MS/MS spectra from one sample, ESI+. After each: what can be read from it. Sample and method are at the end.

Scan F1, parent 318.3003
> 66.998 <2>
> 74.061 <2> (C3H8NO+)
> 88.076 <15> (C4H10NO+)
> 102.091 <4> (C5H12NO+)
> 118.086 <2> (C5H12NO2+)
> 122.081 <2> (C4H12NO3+ loss of C14H28)
> 183.856 <2>
> 207.072 <2>
> 232.063 <2>
> 256.263 <32> (C16H34NO+ loss of C2H6O2)
> 270.279 <16> (C17H36NO+ loss of CH4O2)
> 272.119 <2>
> 283.220 <2>
> 318.300 <100> (C18H40NO3+ (precursor))
Interpretation: Best ion formula, uncertain: C18H40NO3+. Confidence 0.76. Retention 3.2 min.
Possible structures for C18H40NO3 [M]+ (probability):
CCCCCCCCCCCCCC[N+](O)(CCO)CCO (in silico) 0.10
other 0.90

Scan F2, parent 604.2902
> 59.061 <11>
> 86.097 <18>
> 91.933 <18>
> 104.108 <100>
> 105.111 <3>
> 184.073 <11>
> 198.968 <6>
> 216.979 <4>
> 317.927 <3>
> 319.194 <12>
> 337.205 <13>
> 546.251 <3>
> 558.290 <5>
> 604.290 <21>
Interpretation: Small ions: 104.108 C5H14NO+, 86.097 C5H12N+, 59.061 C2H7N2+. No formula scored well. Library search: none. Retention 3.4 min.

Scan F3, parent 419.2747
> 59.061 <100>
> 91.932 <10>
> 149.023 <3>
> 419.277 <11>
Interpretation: Best ion formula, uncertain: C23H40NaO5+. This ion alone may not settle the call. Much of the strong signal is not assigned to this ion. Retention 3.5 min.

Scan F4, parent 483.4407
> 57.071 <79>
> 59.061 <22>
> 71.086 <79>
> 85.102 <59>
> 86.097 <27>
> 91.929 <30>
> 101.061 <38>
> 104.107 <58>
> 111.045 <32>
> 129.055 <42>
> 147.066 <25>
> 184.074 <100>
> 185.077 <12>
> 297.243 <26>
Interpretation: Small ions: 104.107 C5H14NO+, 86.097 C5H12N+, 85.102 C6H13+, 71.086 C5H11+, 59.061 C2H7N2+, 57.071 C4H9+. No formula scored well. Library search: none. Retention 3.4 min.

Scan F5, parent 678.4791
> 57.071 <14> (C4H9+)
> 71.086 <34> (C5H11+)
> 85.102 <19> (C6H13+)
> 87.045 <17> (C4H7O2+)
> 89.060 <100> (C4H9O2+)
> 121.065 <18> (C8H9O+)
> 133.086 <49> (C6H13O3+)
> 147.081 <10> (C10H11O+)
> 177.112 <14> (C8H17O4+)
> 247.205 <21> (C17H27O+)
> 291.232 <22> (C19H31O2+)
> 661.452 <30> (C35H65O11+ loss of NH3)
> 662.458 <9>
> 678.479 <48> (C35H68NO11+ (precursor))
Interpretation: [M+NH4]+ of C35H64O11; a weak lead is CC(C)CCCCCCc1ccc(OCCOCCOCCOCCOCCOCCOCCOCCOCCOCCO)cc1 or something close to it. Class: Phenol ethers. Confidence 0.52. Retention 3.2 min.
Possible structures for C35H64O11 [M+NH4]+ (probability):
CCCCCCCCCc1ccc(OCCOCCOCCOCCOCCOCCOCCOCCOCCOCCO)cc1 0.29
CCCCCCC(C)(C)c1ccc(OCCOCCOCCOCCOCCOCCOCCOCCOCCOCCO)cc1 0.14
CC(C)C(C)CC(C)(C)c1ccc(OCCOCCOCCOCCOCCOCCOCCOCCOCCOCCO)cc1 0.06
CC(C)CCCCCCc1ccc(OCCOCCOCCOCCOCCOCCOCCOCCOCCOCCO)cc1 0.03
other 0.48

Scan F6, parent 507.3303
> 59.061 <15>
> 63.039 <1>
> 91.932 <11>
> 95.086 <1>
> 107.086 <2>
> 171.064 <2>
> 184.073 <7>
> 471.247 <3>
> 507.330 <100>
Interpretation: Small ions: 107.086 C8H11+, 95.086 C7H11+, 59.061 C2H7N2+. No formula scored well. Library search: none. Retention 3.4 min.

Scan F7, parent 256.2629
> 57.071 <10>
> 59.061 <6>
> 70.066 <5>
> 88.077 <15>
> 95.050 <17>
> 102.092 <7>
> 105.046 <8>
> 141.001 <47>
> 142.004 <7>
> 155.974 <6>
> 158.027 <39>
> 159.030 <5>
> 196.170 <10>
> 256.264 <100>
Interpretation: Best ion formula, uncertain: C16H34NO+. Retention 3.5 min.

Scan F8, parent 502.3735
> 57.071 <13> (C4H9+)
> 71.086 <43> (C5H11+)
> 85.102 <24> (C6H13+)
> 89.060 <100>
> 121.065 <52> (C8H9O+)
> 133.086 <49>
> 165.091 <27> (C10H13O2+)
> 177.113 <15>
> 247.206 <18> (C17H27O+)
> 291.232 <23>
> 359.207 <50> (C18H31O7+ loss of C9H21N)
> 485.348 <100> (C27H49O7+ loss of NH3)
> 486.351 <18>
> 502.376 <21> (C27H52NO7+ (precursor))
Interpretation: [M+NH4]+ of C27H48O7; a weak lead is CCCCCCCCCc1ccc(OCCOCCOCCOCCOCCOCCO)cc1 or something close to it. Class: Benzene and substituted derivatives. Confidence 0.51. Retention 3.4 min.
Possible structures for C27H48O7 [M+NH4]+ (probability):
CCCCCCC(C)(C)c1ccc(OCCOCCOCCOCCOCCOCCO)cc1 0.21
CCCCCCCCCc1ccc(OCCOCCOCCOCCOCCOCCO)cc1 0.14
other 0.65

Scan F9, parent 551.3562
> 59.061 <14>
> 86.097 <3>
> 91.930 <3>
> 98.123 <2>
> 103.024 <2>
> 104.108 <12>
> 119.086 <55> (C9H11+)
> 120.089 <5>
> 129.903 <3>
> 133.065 <3> (C9H9O+)
> 328.322 <3>
> 374.452 <3>
> 551.358 <100> (C29H52NaO8+ (precursor))
Interpretation: [M+Na]+ of C29H52O8; best candidate, uncertain: CCCCCCCCCc1ccc(OCCOCCOCCOCCOCCOCCOCCO)cc1. This ion alone may not settle the call. Confidence 0.58. Retention 3.4 min.

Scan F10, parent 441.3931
> 57.071 <30> (C4H9+)
> 59.061 <100>
> 70.082 <5>
> 71.086 <42> (C5H11+)
> 85.102 <12> (C6H13+)
> 88.113 <8>
> 91.930 <22>
> 101.060 <35> (C5H9O2+)
> 111.045 <32> (C6H7O2+)
> 129.055 <42> (C6H9O3+)
> 147.066 <29> (C6H11O4+)
> 241.180 <11> (C14H25O3+)
> 311.256 <6>
> 357.355 <6> (C26H45+ loss of CH8O4)
Interpretation: Ion C27H53O4+, likely [M+H]+ of C27H52O4; structure open. Class: Fatty Acyls. Confidence 0.89. Retention 3.2 min.
Possible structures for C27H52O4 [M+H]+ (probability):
CCCCCCCCCCCCCOC(=O)CCCCC(=O)OCCCCCCCC (in silico) 0.14
other 0.86

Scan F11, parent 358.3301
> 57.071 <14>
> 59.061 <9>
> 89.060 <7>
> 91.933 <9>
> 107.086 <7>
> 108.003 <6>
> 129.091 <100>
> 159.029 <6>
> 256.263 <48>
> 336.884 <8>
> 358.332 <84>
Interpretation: Tentative formulas, best first: C21H44NO3+ (66% of fragment height). If right, neutral C21H43NO3, [M+H]+. If C21H44NO3+: assigned ions: 256.263 C16H34NO+, 129.091 C7H13O2+, 107.086 C8H11+, 57.071 C4H9+. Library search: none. Retention 3.4 min.

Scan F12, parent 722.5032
> 57.071 <15> (C4H9+)
> 71.086 <35> (C5H11+)
> 85.102 <22> (C6H13+)
> 87.045 <22> (C4H7O2+)
> 89.060 <100> (C4H9O2+)
> 121.065 <17> (C8H9O+)
> 131.070 <8> (C6H11O3+)
> 133.086 <46> (C6H13O3+)
> 147.081 <9> (C10H11O+)
> 177.112 <13> (C8H17O4+)
> 247.206 <22> (C17H27O+)
> 291.232 <22> (C19H31O2+)
> 705.478 <23> (C37H69O12+ loss of NH3)
> 722.505 <49> (C37H72NO12+ (precursor))
Interpretation: [M+NH4]+ of C37H68O12; a weak lead is CCCCCCCCCc1ccc(OCCOCCOCCOCCOCCOCCOCCOCCOCCOCCOCCO)cc1 or something close to it. Class: Phenol ethers. Confidence 0.52. Retention 3.2 min.
Possible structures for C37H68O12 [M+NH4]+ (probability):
CCCCCCCCCc1ccc(OCCOCCOCCOCCOCCOCCOCCOCCOCCOCCOCCO)cc1 0.37
CCCCCCC(C)(C)c1ccc(OCCOCCOCCOCCOCCOCCOCCOCCOCCOCCOCCO)cc1 0.11
CCC(C)CCC(CC)c1ccc(OCCOCCOCCOCCOCCOCCOCCOCCOCCOCCOCCO)cc1 0.06
other 0.46

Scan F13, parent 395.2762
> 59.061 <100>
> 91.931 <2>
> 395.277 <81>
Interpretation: Best ion formula, uncertain: C21H40NaO5+. This ion alone may not settle the call. Much of the strong signal is not assigned to this ion. Retention 3.3 min.

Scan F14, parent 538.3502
> 59.061 <4>
> 60.082 <3>
> 86.097 <15> (C5H12N+)
> 91.058 <2>
> 91.930 <8>
> 104.108 <9> (C5H14NO+)
> 125.000 <6> (C2H6O4P+)
> 184.074 <100> (C5H15NO4P+)
> 185.078 <3>
> 301.059 <2>
> 513.270 <2>
> 538.351 <11> (C26H53NO8P+ (precursor))
Interpretation: Ion C26H53NO8P+, likely [M+H]+ of C26H52NO8P; structure open. Class: Glycerophospholipids. Confidence 0.74. Retention 3.4 min.

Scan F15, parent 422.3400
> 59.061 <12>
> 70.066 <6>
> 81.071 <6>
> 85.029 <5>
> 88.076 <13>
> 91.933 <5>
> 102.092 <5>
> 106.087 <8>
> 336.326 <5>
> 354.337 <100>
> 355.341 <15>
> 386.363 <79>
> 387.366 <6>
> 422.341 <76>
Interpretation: Precursor loses HCl to 386.363. Small ions: 106.087 C4H12NO2+, 88.076 C4H10NO+, 85.029 C4H5O2+, 81.071 C6H9+, 70.066 C4H8N+, 59.061 C2H7N2+. No formula scored well. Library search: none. Retention 3.3 min.

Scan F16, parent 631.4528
> 56.945 <3>
> 59.061 <100> (C2H7N2+)
> 83.097 <3>
> 86.097 <3>
> 88.113 <17> (C5H14N+)
> 91.931 <14>
> 102.128 <5> (C6H16N+)
> 104.108 <4> (C5H14NO+)
> 109.969 <3>
> 184.073 <5>
> 222.848 <4>
> 410.096 <4>
> 527.426 <4>
Interpretation: Best ion formula, uncertain: C33H63N2O9+. This ion alone may not settle the call. Confidence 0.51. Retention 3.4 min.

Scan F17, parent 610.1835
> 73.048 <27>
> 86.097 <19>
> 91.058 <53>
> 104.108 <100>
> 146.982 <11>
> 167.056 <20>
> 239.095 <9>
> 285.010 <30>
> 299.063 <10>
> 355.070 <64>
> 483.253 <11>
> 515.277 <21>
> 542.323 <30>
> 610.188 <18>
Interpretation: Reads as siloxane background ion. This scan alone may not settle the call. Confidence 0.93. Retention 3.4 min.

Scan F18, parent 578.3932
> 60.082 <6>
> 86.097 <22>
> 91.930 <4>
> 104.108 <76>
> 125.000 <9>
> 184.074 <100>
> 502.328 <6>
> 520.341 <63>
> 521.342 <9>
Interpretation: Small ions: 104.108 C5H14NO+, 86.097 C5H12N+, 60.082 C3H10N+. No formula scored well. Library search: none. Retention 3.3 min.

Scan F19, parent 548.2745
> 59.061 <25>
> 91.055 <9> (C7H7+)
> 91.931 <21>
> 102.129 <8> (C6H16N+)
> 119.086 <61> (C9H11+)
> 120.966 <13>
> 140.820 <7>
> 184.074 <25>
> 186.079 <9>
> 407.256 <10>
> 425.264 <9>
> 487.224 <10> (C25H37NaO6P+ loss of C2H7NO)
> 505.234 <65> (C25H39NaO7P+ loss of C2H5N)
> 548.277 <100> (C27H44NNaO7P+ (precursor))
Interpretation: Best ion formula, uncertain: C27H44NNaO7P+. Class: Glycerophospholipids. This scan alone may not settle the call. Confidence 0.87. Retention 3.2 min.

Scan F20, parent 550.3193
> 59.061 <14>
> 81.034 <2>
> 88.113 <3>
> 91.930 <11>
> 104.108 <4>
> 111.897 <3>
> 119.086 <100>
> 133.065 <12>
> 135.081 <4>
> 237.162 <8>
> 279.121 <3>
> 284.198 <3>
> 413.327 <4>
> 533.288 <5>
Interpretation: Small ions: 119.086 C9H11+, 59.061 C2H7N2+. No formula scored well. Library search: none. Retention 3.5 min.

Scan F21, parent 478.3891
> 59.061 <25>
> 67.055 <17> (C5H7+)
> 69.071 <7> (C5H9+)
> 81.071 <17> (C6H9+)
> 83.086 <7> (C6H11+)
> 88.113 <56> (C5H14N+)
> 91.930 <4>
> 95.086 <13> (C7H11+)
> 102.128 <5> (C6H16N+)
> 200.201 <14> (C12H26NO+)
> 219.174 <14> (C15H23O+)
> 337.274 <100> (C21H37O3+ loss of C8H15NO)
> 338.278 <23>
> 478.391 <14> (C29H52NO4+ (precursor))
Interpretation: Best ion formula, uncertain: C29H52NO4+. Confidence 0.56. Retention 3.2 min.

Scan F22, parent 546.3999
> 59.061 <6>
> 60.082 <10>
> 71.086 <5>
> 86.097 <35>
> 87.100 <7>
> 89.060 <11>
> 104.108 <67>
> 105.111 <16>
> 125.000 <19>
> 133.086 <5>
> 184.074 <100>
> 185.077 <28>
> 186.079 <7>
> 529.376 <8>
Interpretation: Small ions: 104.108 C5H14NO+, 89.060 C4H9O2+, 86.097 C5H12N+, 71.086 C5H11+, 60.082 C3H10N+, 59.061 C2H7N2+. Tentative formulas, best first: C28H53N5NaO4+ (85% of fragment height). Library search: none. Retention 3.2 min.

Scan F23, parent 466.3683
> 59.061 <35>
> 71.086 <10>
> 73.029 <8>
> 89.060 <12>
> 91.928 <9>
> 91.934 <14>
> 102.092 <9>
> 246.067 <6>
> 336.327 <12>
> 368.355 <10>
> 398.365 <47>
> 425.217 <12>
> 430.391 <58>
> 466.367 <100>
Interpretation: Small ions: 89.060 C4H9O2+, 73.029 C3H5O2+, 71.086 C5H11+, 59.061 C2H7N2+. No formula scored well. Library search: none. Retention 3.3 min.

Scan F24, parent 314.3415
> 57.071 <8> (C4H9+)
> 59.050 <2>
> 59.061 <3>
> 62.061 <4> (C2H8NO+)
> 71.086 <4> (C5H11+)
> 91.933 <13>
> 103.076 <3>
> 137.157 <3>
> 203.048 <2>
> 240.269 <6> (C16H34N+ loss of C4H10O)
> 257.811 <2>
> 258.279 <56> (C16H36NO+ loss of C4H8)
> 275.273 <2>
> 314.342 <100> (C20H44NO+ (precursor))
Interpretation: Ion C20H44NO+, likely [M+H]+ of C20H43NO; structure open. Confidence 0.80. Retention 3.4 min.

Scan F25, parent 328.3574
> 57.071 <12> (C4H9+)
> 62.061 <3> (C2H8NO+)
> 71.086 <4> (C5H11+)
> 91.928 <6>
> 91.934 <8>
> 98.985 <12>
> 129.019 <20>
> 139.003 <4>
> 157.014 <6>
> 185.082 <5>
> 230.248 <64> (C14H32NO+ loss of C7H14)
> 253.116 <3>
> 328.357 <100> (C21H46NO+ (precursor))
Interpretation: Ion C21H46NO+, likely [M+H]+ of C21H45NO; structure open. Class: Organonitrogen compounds. Confidence 0.78. Retention 3.2 min.

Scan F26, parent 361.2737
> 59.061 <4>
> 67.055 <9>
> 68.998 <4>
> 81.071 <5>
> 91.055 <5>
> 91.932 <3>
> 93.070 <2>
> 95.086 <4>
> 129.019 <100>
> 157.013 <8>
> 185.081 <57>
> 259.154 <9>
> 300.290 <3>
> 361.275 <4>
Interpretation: The ion is C23H37O3+. This scan alone may not settle the call. Much of the strong signal is not assigned to this ion. Retention 3.2 min.

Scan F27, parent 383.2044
> 59.061 <6>
> 81.071 <28> (C6H9+)
> 83.086 <4> (C6H11+)
> 88.113 <4>
> 91.929 <4>
> 95.086 <6> (C7H11+)
> 103.076 <34> (C5H11O2+ (*C(=O)OCCCC))
> 107.086 <4> (C8H11+)
> 109.102 <5> (C8H13+)
> 121.101 <5> (C9H13+)
> 277.216 <6> (C16H30NaO2+ loss of C2H2O5)
> 313.194 <7>
> 327.142 <7> (C14H24NaO7+ loss of C4H8)
> 383.205 <100> (C18H32NaO7+ (precursor))
Interpretation: Likely Tributyl citrate, CCCCOC(=O)CC(O)(CC(=O)OCCCC)C(=O)OCCCC (C18H32O7, [M+Na]+). Class: Carboxylic acids and derivatives. This ion alone may not settle the call. Confidence 0.73. Retention 3.2 min.

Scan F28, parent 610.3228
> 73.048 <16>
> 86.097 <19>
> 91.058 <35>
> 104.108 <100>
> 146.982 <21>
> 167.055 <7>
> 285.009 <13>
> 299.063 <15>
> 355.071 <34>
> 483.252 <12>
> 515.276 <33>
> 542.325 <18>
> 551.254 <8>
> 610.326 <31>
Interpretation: Small ions: 104.108 C5H14NO+, 86.097 C5H12N+. No formula scored well. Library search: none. Retention 3.3 min.

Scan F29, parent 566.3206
> 59.061 <4>
> 76.076 <2>
> 81.071 <2>
> 86.097 <22> (C5H12N+)
> 91.931 <7>
> 104.107 <100> (C5H14NO+)
> 119.086 <4>
> 146.982 <27> (C2H5NaO4P+)
> 383.258 <3>
> 507.249 <49> (C25H41NaO7P+ loss of C3H9N)
> 508.246 <6> (C24H40NNaO7P+ loss of C4H10)
> 566.321 <41> (C28H50NNaO7P+ (precursor))
Interpretation: Tentatively the lipid LPC 20:4 (C28H50NO7P, [M+Na]+). Confidence 0.54. Retention 3.3 min.

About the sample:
Species: Homo sapiens
Acquired on: Q-Exactive
Preparation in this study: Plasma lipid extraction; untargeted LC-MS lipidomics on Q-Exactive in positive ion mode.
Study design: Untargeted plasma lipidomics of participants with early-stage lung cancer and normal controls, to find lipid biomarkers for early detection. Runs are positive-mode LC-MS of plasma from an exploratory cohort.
Material: plasma
Clinical group: early-stage lung cancer
Method: positive mode LC-MS, Q-Exactive
Dataset: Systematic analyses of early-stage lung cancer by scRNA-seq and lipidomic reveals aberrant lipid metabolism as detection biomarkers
